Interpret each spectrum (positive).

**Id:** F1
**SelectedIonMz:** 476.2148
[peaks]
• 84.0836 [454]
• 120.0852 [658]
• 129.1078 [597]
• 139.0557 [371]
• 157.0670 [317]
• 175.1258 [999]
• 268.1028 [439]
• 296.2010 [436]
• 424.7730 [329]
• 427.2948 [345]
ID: Tentative composition C20H31N5NaO7+. This spectrum alone may not be enough to confirm it. Elutes at 3.0 min.

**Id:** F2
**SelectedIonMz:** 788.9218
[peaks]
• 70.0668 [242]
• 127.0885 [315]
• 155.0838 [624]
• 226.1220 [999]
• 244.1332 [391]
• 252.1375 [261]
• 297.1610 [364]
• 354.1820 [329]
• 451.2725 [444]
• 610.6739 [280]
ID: No confident formula. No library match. Elutes at 3.1 min.

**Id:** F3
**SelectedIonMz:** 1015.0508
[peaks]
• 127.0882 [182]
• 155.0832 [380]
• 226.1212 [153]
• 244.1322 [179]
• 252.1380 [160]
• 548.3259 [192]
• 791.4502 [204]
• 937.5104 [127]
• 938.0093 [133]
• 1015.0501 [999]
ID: Small ions: 127.0882 C6H11N2O+. No confident formula. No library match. Elutes at 3.1 min.

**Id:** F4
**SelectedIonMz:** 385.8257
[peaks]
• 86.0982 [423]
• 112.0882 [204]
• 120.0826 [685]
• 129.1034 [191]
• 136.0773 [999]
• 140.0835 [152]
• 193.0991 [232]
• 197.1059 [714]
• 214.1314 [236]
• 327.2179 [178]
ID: Small ions: 136.0773 C8H10NO+, 129.1034 C6H13N2O+. No confident formula. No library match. Elutes at 3.1 min.

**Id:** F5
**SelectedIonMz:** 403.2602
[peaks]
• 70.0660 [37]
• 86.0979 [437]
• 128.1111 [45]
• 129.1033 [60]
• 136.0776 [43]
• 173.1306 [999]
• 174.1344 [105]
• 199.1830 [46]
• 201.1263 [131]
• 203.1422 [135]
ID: Small ions: 129.1033 C6H13N2O+, 86.0979 C5H12N+. No confident formula. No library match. Elutes at 3.2 min.

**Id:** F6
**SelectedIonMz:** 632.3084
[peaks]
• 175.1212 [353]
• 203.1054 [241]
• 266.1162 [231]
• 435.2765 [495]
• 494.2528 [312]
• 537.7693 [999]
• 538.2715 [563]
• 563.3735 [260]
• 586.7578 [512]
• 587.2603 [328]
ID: No confident formula. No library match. Elutes at 3.2 min.

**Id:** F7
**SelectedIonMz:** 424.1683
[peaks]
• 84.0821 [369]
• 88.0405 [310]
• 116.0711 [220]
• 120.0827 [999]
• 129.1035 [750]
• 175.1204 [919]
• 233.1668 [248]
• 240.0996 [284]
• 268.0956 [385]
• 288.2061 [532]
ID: Small ions: 129.1035 C6H13N2O+, 116.0711 C5H10NO2+, 88.0405 C3H6NO2+, 84.0821 C5H10N+. No confident formula. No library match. Elutes at 3.2 min.

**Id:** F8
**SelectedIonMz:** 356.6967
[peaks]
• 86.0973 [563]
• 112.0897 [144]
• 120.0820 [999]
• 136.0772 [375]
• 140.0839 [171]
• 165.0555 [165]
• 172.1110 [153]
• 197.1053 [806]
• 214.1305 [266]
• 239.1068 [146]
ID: Small ions: 136.0772 C8H10NO+, 120.0820 C8H10N+, 86.0973 C5H12N+. No confident formula. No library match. Elutes at 3.2 min.

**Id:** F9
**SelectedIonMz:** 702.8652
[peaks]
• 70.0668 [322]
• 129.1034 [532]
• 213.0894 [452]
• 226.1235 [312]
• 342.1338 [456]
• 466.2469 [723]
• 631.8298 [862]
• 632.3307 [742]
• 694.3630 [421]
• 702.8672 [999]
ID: Small ions: 129.1034 C6H13N2O+. No confident formula. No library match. Elutes at 3.3 min.

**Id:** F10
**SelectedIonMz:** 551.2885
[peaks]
• 70.0662 [134] <C4H8N+>
• 184.1284 [110]
• 266.1162 [999]
• 267.1196 [127]
• 279.1366 [209]
• 286.1794 [116]
• 335.1750 [311] <C16H23N4O4+>
• 363.1698 [235]
• 383.2322 [117]
• 448.2597 [90] <C22H34N5O5+ (loss of C3H5NO3)>
ID: Ion C25H39N6O8+, likely [M+H]+ of C25H38N6O8; structure open. Class: Polypeptides. A better scan would help confirm this. Confidence 0.82. Elutes at 3.3 min.

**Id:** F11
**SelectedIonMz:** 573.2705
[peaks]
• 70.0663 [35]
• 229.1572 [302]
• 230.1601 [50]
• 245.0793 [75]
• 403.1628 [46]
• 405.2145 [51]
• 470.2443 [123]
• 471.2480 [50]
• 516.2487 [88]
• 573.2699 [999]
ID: Small ions: 70.0663 C4H8N+. No confident formula. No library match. Elutes at 3.3 min.

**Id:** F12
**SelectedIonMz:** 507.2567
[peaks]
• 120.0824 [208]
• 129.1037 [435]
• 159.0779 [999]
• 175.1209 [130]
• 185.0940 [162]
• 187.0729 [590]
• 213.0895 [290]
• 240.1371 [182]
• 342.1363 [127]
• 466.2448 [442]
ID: Small ions: 129.1037 C6H13N2O+, 120.0824 C8H10N+. No confident formula. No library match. Elutes at 3.4 min.

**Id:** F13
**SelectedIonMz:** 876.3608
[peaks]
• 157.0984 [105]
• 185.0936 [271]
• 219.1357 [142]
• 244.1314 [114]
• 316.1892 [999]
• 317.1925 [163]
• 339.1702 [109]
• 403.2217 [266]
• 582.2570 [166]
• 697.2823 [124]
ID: No confident formula. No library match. Elutes at 3.5 min.

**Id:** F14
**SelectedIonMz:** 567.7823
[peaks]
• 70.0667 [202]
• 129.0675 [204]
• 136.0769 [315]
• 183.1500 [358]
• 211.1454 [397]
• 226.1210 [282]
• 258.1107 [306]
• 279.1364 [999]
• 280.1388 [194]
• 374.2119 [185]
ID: Small ions: 136.0769 C8H10NO+, 70.0667 C4H8N+. No confident formula. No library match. Elutes at 3.6 min.

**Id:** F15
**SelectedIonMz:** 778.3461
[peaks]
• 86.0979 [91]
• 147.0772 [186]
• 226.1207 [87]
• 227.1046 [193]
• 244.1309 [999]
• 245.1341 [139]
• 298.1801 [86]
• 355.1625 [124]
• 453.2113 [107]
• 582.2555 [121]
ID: Small ions: 86.0979 C5H12N+. No confident formula. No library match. Elutes at 3.6 min.

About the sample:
Source: Homo sapiens
Acquired on: maXis
Study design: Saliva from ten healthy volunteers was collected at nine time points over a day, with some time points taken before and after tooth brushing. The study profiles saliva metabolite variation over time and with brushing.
Time: time point 9
Material: saliva
Extract: methanol
Study: SEED - Saliva Metabolomics
Tags: SEED, Saliva
